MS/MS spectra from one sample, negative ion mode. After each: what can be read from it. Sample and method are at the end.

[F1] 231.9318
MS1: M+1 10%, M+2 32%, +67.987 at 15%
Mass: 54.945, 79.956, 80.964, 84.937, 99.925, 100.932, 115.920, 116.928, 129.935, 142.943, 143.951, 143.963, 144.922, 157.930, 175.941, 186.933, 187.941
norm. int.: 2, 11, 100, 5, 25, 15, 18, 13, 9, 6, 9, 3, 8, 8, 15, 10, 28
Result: Reads as inorganic or metal-containing ion. (p = 0.80). tR 244 s.

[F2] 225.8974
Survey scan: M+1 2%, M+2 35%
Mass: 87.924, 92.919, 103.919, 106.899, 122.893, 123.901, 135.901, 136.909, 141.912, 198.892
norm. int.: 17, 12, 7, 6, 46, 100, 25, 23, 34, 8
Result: Reads as inorganic or metal-containing ion. (p = 0.80). tR 248 s.

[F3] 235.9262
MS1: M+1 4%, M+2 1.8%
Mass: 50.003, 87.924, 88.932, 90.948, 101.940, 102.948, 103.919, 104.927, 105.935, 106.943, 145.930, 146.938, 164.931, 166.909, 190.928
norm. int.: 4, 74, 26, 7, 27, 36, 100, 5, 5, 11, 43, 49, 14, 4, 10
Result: Reads as inorganic or metal-containing ion. (p = 0.80). tR 262 s.

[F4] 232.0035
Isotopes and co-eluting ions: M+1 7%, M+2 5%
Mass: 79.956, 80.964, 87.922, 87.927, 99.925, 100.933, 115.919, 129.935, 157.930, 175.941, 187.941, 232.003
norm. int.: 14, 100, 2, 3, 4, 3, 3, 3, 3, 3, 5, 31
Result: Reads as inorganic or metal-containing ion. (p = 0.80). tR 248 s.

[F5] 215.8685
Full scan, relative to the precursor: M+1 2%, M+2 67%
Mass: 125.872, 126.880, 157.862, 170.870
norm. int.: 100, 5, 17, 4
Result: Reads as inorganic or metal-containing ion. (p = 0.80). tR 255 s.

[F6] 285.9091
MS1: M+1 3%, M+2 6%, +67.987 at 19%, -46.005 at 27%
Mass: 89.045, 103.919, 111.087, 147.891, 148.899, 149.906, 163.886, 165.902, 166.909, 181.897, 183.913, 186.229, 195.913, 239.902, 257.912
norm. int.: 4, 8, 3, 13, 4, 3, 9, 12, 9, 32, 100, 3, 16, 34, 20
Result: Reads as inorganic or metal-containing ion. (p = 0.80). tR 262 s.

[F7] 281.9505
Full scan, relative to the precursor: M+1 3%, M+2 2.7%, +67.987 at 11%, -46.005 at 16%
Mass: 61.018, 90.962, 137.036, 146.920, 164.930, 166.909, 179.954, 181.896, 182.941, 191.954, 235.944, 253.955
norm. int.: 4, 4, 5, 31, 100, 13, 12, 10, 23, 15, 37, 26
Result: Reads as inorganic or metal-containing ion. (p = 0.80). tR 260 s.

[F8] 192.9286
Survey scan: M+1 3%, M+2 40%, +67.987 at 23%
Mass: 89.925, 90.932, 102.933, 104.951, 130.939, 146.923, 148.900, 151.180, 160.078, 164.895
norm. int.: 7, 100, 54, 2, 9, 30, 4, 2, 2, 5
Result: Reads as inorganic or metal-containing ion. (p = 0.80). tR 267 s.

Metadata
Sample origin: Homo sapiens
Acquired on: Thermo Q Exactive HF hybrid Orbitrap
Preparation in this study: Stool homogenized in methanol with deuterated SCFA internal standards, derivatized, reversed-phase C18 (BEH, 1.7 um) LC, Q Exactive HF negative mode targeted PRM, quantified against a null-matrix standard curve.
Study design: Targeted LC-MS/MS of short chain fatty acids in stool from children at high risk of peanut allergy. Stool was sampled in infancy and again in mid-childhood, and children were grouped by whether they developed peanut allergy by mid-childhood.
Time: infancy
Material: stool
Method: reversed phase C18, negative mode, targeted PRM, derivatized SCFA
Clinical group: no peanut allergy
Project: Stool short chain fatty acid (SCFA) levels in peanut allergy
